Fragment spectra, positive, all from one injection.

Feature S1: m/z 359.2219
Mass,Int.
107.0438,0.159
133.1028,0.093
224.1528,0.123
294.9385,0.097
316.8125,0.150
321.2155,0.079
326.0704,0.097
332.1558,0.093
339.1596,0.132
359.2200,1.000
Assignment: Tentative composition C20H32NaO4+. A better scan would help confirm this. Observed at 433 s.

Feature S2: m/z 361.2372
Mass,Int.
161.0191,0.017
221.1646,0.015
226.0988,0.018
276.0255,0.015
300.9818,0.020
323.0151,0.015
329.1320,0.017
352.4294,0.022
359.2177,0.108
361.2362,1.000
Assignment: Tentative composition C20H34NaO4+. A better scan would help confirm this. Observed at 436 s.

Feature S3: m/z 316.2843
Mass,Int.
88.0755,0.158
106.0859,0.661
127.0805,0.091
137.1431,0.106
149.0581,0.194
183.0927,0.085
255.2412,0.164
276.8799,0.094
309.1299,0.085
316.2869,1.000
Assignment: Not annotated. Observed at 440 s.

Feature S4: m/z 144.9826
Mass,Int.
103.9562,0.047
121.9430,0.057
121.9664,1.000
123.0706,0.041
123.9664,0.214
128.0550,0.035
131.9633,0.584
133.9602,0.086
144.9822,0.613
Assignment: Reads as inorganic or metal-containing ion. Estimated probability 0.80. Observed at 441 s.

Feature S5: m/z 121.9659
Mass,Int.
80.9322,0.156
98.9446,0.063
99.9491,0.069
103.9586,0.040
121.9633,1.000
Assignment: Reads as inorganic or metal-containing ion. Estimated probability 0.65. Observed at 450 s.

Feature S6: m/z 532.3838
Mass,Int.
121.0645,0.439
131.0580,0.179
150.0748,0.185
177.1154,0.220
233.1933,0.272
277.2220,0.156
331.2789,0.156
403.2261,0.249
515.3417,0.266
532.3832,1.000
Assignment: Tentative composition C28H54NO8+. A better scan would help confirm this. Observed at 457 s.

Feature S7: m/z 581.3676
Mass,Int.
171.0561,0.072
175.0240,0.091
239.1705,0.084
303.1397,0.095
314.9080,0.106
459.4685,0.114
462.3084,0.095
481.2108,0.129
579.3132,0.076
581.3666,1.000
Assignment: Tentative composition C30H54NaO9+. This ion alone may not settle the call. Observed at 458 s.

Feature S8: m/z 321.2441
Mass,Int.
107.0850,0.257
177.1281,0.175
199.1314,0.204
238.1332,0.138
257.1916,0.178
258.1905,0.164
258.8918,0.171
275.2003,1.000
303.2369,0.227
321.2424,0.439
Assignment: Composition C20H33O3+; not identified further. Observed at 463 s.

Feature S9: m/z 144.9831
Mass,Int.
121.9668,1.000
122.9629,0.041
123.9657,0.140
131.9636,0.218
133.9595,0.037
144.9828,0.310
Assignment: Reads as inorganic or metal-containing ion. Estimated probability 0.80. Observed at 468 s.

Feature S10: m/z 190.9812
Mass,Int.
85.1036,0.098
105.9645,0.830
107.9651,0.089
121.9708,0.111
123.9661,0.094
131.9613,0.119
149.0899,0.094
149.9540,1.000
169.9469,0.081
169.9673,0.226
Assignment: Reads as inorganic or metal-containing ion. Estimated probability 0.80. Observed at 471 s.

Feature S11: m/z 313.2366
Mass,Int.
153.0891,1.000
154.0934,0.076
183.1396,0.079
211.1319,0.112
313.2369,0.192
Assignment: [M+Na]+ of C16H34O4; best candidate, uncertain: Luperox 101, CC(C)(C)OOC(C)(C)CCC(C)(C)OOC(C)(C)C. This ion alone may not settle the call. Estimated probability 0.59. Observed at 474 s.
Peak assignments: 313.2369 = C16H34NaO4+ precursor; 153.0891 = C7H14NaO2+

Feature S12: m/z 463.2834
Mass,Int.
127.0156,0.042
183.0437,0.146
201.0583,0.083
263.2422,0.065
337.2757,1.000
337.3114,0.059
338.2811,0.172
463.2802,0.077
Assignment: Tentative composition C23H44O7P+. A better scan would help confirm this. Observed at 480 s.

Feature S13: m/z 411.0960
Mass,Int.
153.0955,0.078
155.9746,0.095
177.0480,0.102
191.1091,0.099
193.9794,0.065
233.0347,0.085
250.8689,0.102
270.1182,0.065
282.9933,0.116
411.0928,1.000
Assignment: Tentative composition C22H16N2NaO5+. A better scan would help confirm this. Observed at 483 s.

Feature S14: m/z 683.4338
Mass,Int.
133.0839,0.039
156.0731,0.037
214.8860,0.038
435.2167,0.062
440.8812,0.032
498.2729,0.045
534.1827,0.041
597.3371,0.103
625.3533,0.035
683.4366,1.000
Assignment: Tentative composition C35H64NaO11+. This ion alone may not settle the call. Observed at 487 s.

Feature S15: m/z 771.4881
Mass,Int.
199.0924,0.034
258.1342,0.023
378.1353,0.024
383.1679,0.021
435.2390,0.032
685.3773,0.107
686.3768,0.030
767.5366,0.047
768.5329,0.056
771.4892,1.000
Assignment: Tentative composition C39H72NaO13+. This ion alone may not settle the call. Observed at 488 s.

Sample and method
Source: Citrus sinensis
Mass spectrometer: maXis 4G
Extract: ethanol
Material: leaf
Strain: Valencia orange
Title: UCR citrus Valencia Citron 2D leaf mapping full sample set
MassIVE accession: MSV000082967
